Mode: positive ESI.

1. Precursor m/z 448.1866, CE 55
large:
179.086 [C14H11+] 178.078 [C14H10+•]
small:
320.986 209.129 180.089 125.071 [C6H9N2O+] 110.072 [C5H8N3+] 84.081 70.066 [C4H8N+]
Annotation: Best ion formula, uncertain: C25H26N3O5+. (p = 0.66). Retention 8.5 min.

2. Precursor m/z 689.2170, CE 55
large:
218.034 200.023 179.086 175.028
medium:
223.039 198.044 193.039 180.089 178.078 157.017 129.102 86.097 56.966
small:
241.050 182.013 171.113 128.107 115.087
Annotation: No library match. No confident formula. Fragments with one fitting formula: 129.102 C6H13N2O+, 128.107 C7H14NO+, 86.097 C5H12N+. Retention 8.5 min.

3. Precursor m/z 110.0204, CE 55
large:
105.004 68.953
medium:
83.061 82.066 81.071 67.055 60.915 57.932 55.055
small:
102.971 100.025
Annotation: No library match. No confident formula. Retention 8.5 min.

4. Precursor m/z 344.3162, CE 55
large:
179.086 178.078 88.076 [C4H10NO+]
medium:
320.986 283.263 [C18H35O2+ (C2H7NO lost)] 154.908 106.087 [C4H12NO2+] 70.066 [C4H8N+] 57.071 [C4H9+]
small:
304.867 218.034 200.023 193.038 180.089 175.028 81.071 71.086 [C5H11+] 56.966
Annotation: [M+H]+ of C20H41NO3; a weak lead is N,N-bis(2-hydroxyethyl)hexadecanamide, CCCCCCCCCCCCCCCC(=O)N(CCO)CCO or something close to it. Class: Fatty Acyls. (p = 0.51). Retention 8.5 min.
Ranked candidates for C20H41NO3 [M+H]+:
- N,N-bis(2-hydroxyethyl)hexadecanamide, CCCCCCCCCCCCCCCC(=O)N(CCO)CCO (0.32)
- none of these (0.68)

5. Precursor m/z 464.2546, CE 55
large:
179.086 [C14H11+]
medium:
178.078 [C14H10+•] 141.102 [C7H13N2O+] 86.097 [C5H12N+] 84.081 [C5H10N+]
small:
225.160 [C12H21N2O2+] 203.786 197.165 [C11H21N2O+] 180.089 152.144 127.087 113.108 [C6H13N2+] 112.076 [C6H10NO+] 85.040 [C3H5N2O+]
Annotation: Best ion formula, uncertain: C27H34N3O4+. (p = 0.51). Retention 8.5 min.

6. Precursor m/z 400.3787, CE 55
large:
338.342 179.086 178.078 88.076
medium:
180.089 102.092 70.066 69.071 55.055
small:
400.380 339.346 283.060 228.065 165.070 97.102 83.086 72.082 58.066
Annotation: The ion is C24H50NO3+. Retention 8.5 min.

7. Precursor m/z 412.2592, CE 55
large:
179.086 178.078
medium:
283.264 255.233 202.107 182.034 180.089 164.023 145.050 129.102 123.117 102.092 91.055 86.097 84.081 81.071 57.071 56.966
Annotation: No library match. Ranked ion formulas (unconfirmed): C24H34N3O3+, score 0.21. Fragments with one fitting formula: 129.102 C6H13N2O+, 123.117 C9H15+, 102.092 C5H12NO+, 91.055 C7H7+, 86.097 C5H12N+, 84.081 C5H10N+, 81.071 C6H9+. Possible markers: 84.081 (lysine or pipecolate immonium). Retention 8.5 min.

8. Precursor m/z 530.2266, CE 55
large:
179.086 [C14H11+]
medium:
417.142 195.074 [C7H12N2NaO3+] 180.089 178.078 [C14H10+•]
small:
418.146 320.090 280.082 256.264 255.087 221.054 165.070 114.055 [C5H8NO2+] 102.092 98.022 [C2H5NNaO2+] 88.077 84.081 [C5H10N+] 70.066 [C4H8N+]
Annotation: [M+Na]+ of C28H33N3O6; a weak lead is CC(C)CC(NC(=O)C1CCCN1C(=O)CNC(=O)OCC1c2ccccc2-c2ccccc21)C(=O)O or something close to it. Class: Polypeptides. This ion alone may not settle the call. (p = 0.51). Retention 8.6 min.

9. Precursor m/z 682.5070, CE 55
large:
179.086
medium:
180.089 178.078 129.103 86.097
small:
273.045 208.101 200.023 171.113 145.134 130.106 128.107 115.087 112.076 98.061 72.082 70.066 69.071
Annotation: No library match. No confident formula. Fragments with one fitting formula: 171.113 C8H15N2O2+, 129.103 C6H13N2O+, 128.107 C7H14NO+, 112.076 C6H10NO+, 86.097 C5H12N+. Possible markers: 86.097 (leucine or isoleucine immonium). Retention 8.6 min.

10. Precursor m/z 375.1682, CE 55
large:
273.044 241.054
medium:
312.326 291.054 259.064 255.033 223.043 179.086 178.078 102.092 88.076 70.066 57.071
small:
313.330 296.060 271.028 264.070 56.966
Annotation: The ion is C21H24N2NaO3+. This ion alone may not settle the call. Some main peaks are unassigned, so the spectrum may be mixed. Retention 8.6 min.

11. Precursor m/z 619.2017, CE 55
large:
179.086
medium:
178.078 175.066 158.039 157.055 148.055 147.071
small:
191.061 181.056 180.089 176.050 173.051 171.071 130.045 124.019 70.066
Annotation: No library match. No confident formula. Retention 8.6 min.

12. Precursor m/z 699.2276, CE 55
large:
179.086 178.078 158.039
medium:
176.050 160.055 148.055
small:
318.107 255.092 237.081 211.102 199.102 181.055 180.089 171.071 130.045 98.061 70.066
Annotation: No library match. No confident formula. Fragments with one fitting formula: 98.061 C5H8NO+, 70.066 C4H8N+. Retention 8.6 min.

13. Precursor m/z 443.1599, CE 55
large:
179.086 [C14H11+] 178.078 [C14H10+•]
medium:
165.070 [C13H9+] 158.060 [C10H8NO+] 157.076 [C10H9N2+] 130.065 [C9H8N+]
small:
203.082 180.089 175.087 [C10H11N2O+] 166.074 132.045 [C8H6NO+]
Annotation: Likely formula C26H22N2O5 ([M+H]+, ion C26H23N2O5+). (p = 0.85). Retention 8.6 min.
Ranked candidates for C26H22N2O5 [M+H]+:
- O=C(NC(CC1C(=O)Nc2ccccc21)C(=O)O)OCC1c2ccccc2-c2ccccc21 (0.46)
- O=C(O)C1CC2(O)c3ccccc3NC2N1C(=O)OCC1c2ccccc2-c2ccccc21 (in silico) (0.06)
- none of these (0.48)

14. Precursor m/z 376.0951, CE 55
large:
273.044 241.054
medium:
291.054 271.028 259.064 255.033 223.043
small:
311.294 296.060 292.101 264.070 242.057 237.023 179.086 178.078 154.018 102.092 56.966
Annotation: The ion is C20H19KNO4+. This ion alone may not settle the call. Some main peaks are unassigned, so the spectrum may be mixed. Retention 8.6 min.

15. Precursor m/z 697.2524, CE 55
large:
179.086 [C14H11+] 178.078 [C14H10+•]
medium:
180.089 146.066 128.056 70.066 [C4H8N+]
small:
326.124 [C15H20NO7+] 308.113 306.134 277.037 273.044 245.047 241.054 165.070 [C13H9+] 156.051 [C3H10NO6+] 151.072 [C4H11N2O4+] 143.043 [C3H8N2NaO3+] 114.055 [C5H8NO2+]
Annotation: Best ion formula, uncertain: C40H38N2NaO8+. (p = 0.78). Retention 8.6 min.
Ranked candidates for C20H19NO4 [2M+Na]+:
- Fmoc-Pro-OH, O=C(O)C1CCCN1C(=O)OCC1c2ccccc2-c2ccccc21 (0.30)
- 2-(9H-fluoren-9-ylmethoxycarbonylamino)pent-4-enoic acid, C=CCC(NC(=O)OCC1c2ccccc2-c2ccccc21)C(=O)O (0.06)
- C=CCN(CC(=O)O)C(=O)OCC1c2ccccc2-c2ccccc21 (0.04)
- none of these (0.60)

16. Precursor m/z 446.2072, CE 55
large:
179.086 [C14H11+] 178.078 [C14H10+•]
small:
202.072 180.089 166.074 165.070 161.108 [C10H13N2+] 135.092 [C8H11N2+] 123.092 [C7H11N2+]
Annotation: Best ion formula, uncertain: C26H28N3O4+. (p = 0.70). Retention 8.7 min.

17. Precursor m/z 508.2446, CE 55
large:
179.086 [C14H11+] 70.066 [C4H8N+]
medium:
178.078 [C14H10+•]
small:
180.089 153.066 127.087 [C6H11N2O+] 116.071 [C5H10NO2+] 86.097 [C5H12N+]
Annotation: [M+H]+ of C28H33N3O6; a weak lead is CC(C)CC(NC(=O)C1CCCN1C(=O)CNC(=O)OCC1c2ccccc2-c2ccccc21)C(=O)O or something close to it. Class: Polypeptides. (p = 0.52). Retention 8.7 min.
Ranked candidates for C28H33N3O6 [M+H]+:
- CC(C)CC(NC(=O)C1CCCN1C(=O)CNC(=O)OCC1c2ccccc2-c2ccccc21)C(=O)O (0.18)
- CC(C)CC(NC(=O)CNC(=O)OCC1c2ccccc2-c2ccccc21)C(=O)N1CCCC1C(=O)O (in silico) (0.05)
- none of these (0.77)

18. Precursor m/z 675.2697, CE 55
large:
179.086 [C14H11+] 178.078 [C14H10+•]
medium:
180.089 70.066 [C4H8N+]
small:
337.196 304.883 304.863 273.044 241.054 235.113 160.055 158.039 148.055 134.039 114.055
Annotation: Best ion formula, uncertain: C40H39N2O8+. This ion alone may not settle the call. (p = 0.67). Retention 8.7 min.

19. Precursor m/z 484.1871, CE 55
large:
179.086 [C14H11+]
medium:
178.078 [C14H10+•] 159.092 [C10H11N2+] 144.081 [C10H10N+] 132.081 [C9H10N+]
small:
203.082 [C11H11N2O2+] 188.071 180.089 170.060 [C11H8NO+] 146.060 142.065 130.065 [C9H8N+]
Annotation: Best ion formula, uncertain: C28H26N3O5+. Class: Fluorenes. (p = 0.90). Retention 8.7 min.

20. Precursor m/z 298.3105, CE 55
large:
280.300 165.070 95.086 [C7H11+] 81.071 [C6H9+] 70.066 [C4H8N+] 69.071 [C5H9+] 67.055 [C5H7+] 57.071 [C4H9+] 55.055 [C4H7+]
medium:
298.311 [C19H40NO+ (precursor)] 179.086 109.102 [C8H13+] 97.102 [C7H13+] 83.086 [C6H11+] 71.086 [C5H11+] 71.050 [C4H7O+] 58.066 [C3H8N+] 57.034 [C3H5O+]
Annotation: Likely formula C19H39NO ([M+H]+, ion C19H40NO+). (p = 0.94). Retention 8.7 min.

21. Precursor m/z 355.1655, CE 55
large:
179.086 [C14H11+]
medium:
202.108 [C9H16NO4+] 180.089 178.078 [C14H10+•] 145.050 [C6H9O4+] 130.086 [C6H12NO2+] 102.092 [C5H12NO+] 88.076 [C4H10NO+] 84.082 [C5H10N+] 81.071 [C6H9+] 73.029 [C3H5O2+] 70.066 [C4H8N+] 69.071 [C5H9+] 55.055 [C4H7+]
small:
311.295 123.117 [C9H15+] 114.055 [C5H8NO2+] 106.087 [C4H12NO2+]
Annotation: Likely formula C20H22N2O4 ([M+H]+, ion C20H23N2O4+). Class: Fluorenes. (p = 0.82). Retention 8.7 min.
Ranked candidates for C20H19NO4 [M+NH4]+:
- Fmoc-Pro-OH, O=C(O)C1CCCN1C(=O)OCC1c2ccccc2-c2ccccc21 (0.12)
- none of these (0.88)

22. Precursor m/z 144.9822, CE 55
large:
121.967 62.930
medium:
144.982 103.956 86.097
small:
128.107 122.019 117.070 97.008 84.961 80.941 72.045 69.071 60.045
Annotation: Likely inorganic or metal-containing ion. (p = 0.80). Retention 8.7 min.

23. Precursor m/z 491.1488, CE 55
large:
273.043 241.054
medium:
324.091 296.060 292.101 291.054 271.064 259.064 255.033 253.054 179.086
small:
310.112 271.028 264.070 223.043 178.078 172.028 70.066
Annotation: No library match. Ranked ion formulas (unconfirmed): C23H27N2O8S+, score 0.22. Fragments with one fitting formula: 70.066 C4H8N+. Retention 8.7 min.

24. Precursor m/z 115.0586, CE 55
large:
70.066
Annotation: Likely formula C5H7NO2 ([M+H]+, ion C5H8NO2+). The selected precursor is its M+1 isotope peak. (p = 0.89). Retention 8.7 min.

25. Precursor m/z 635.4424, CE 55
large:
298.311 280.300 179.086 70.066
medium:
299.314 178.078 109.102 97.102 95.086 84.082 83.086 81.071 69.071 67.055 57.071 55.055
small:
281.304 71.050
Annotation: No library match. No confident formula. Fragments with one fitting formula: 109.102 C8H13+, 97.102 C7H13+, 95.086 C7H11+, 84.082 C5H10N+, 83.086 C6H11+, 81.071 C6H9+, 70.066 C4H8N+. Possible markers: 70.066 (proline immonium). Retention 8.7 min.

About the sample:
Source: Bacteroides thetaiotaomicron
MS platform: Thermo Q-Exactive HF
Preparation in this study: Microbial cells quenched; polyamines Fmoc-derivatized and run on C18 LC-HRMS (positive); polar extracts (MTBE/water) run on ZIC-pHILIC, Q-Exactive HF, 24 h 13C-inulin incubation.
Method: Fmoc-derivatization-LC-HRMS
Material: microbial cells
Time: 24 h
Treatment: 13C-labelled inulin tracer
Strain: ATCC 29148
Title: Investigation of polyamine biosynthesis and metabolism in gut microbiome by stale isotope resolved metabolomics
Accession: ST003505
